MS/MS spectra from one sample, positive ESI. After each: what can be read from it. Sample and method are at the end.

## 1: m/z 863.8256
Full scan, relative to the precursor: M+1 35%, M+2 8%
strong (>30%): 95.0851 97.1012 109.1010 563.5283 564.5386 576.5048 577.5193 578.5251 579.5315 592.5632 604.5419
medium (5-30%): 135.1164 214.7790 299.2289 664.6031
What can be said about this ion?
The ion is C55H108NO5+. The selected precursor is its M+1 isotope peak. Observed at 1287 s. Energy setting: 30.

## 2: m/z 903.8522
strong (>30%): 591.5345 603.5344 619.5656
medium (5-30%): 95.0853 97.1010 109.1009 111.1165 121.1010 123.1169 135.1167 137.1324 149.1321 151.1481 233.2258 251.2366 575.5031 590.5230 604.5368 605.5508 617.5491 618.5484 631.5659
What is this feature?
Fragments with one fitting formula: 151.1481 C11H19+, 149.1321 C11H17+, 137.1324 C10H17+, 135.1167 C10H15+, 123.1169 C9H15+, 121.1010 C9H13+, 111.1165 C8H15+, 109.1009 C8H13+, 97.1010 C7H13+, 95.0853 C7H11+. The spectrum may be mixed. Observed at 1287 s. Energy setting: 30.

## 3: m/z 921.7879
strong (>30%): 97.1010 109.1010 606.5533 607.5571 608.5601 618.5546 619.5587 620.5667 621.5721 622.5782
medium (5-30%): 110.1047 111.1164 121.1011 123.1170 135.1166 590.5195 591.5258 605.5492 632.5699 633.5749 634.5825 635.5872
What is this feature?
The ion is C58H106NaO6+. This ion alone may not settle the call. The spectrum may be mixed. Observed at 1286 s. Energy setting: 30.

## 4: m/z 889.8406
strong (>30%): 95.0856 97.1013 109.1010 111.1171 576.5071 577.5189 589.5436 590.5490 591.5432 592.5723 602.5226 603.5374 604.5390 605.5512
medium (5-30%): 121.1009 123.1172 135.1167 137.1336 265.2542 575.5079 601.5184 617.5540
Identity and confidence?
The ion is C57H110NO5+. The selected precursor is its M+1 isotope peak. The spectrum may be mixed. Observed at 1286 s. Energy setting: 30.

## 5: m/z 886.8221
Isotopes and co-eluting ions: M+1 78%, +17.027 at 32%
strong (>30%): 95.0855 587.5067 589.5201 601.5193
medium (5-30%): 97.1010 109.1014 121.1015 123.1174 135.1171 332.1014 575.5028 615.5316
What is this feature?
The ion is C57H108NO5+. Confidence 0.95. Observed at 1287 s. Energy setting: 30.
Annotated peaks: m/z 95.0855 C7H11+; m/z 97.1010 C7H13+; m/z 109.1014 C8H13+; m/z 121.1015 C9H13+; m/z 123.1174 C9H15+; m/z 135.1171 C10H15+; m/z 575.5028 C37H67O4+; m/z 601.5193 C39H69O4+

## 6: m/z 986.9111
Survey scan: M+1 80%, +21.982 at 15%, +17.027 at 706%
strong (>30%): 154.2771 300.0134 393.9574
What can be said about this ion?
Ion formula probably C63H120NO6+. This scan alone may not settle the call. Some main peaks are unassigned, so the spectrum may be mixed. Observed at 1287 s. Energy setting: 30.

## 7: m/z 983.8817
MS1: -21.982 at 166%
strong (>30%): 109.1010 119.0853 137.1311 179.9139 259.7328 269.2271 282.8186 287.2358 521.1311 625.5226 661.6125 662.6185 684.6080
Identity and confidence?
The ion is C63H116NO6+. The selected precursor is its M+1 isotope peak. Observed at 1286 s. Energy setting: 30.

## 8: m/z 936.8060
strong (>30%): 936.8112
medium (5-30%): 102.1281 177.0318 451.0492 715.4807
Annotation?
Ion formula probably C59H108NaO6+. The selected precursor is its M+1 isotope peak. The spectrum may be mixed. Observed at 1286 s. Energy setting: 30.

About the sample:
Organism: Caenorhabditis elegans
Instrument: Thermo Orbitrap ID-X Tribrid
Study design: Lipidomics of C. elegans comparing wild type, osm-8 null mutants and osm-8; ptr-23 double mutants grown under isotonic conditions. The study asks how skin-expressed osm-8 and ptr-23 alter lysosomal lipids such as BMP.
This injection: genotype: osm-8(dr170) ptr-23(dr180) double mutant; method: positive mode lipidomics, C18; time: day 1 adult; material: whole worms (day 1 adults); medium: NGM plates with OP50, 51 mM NaCl
Data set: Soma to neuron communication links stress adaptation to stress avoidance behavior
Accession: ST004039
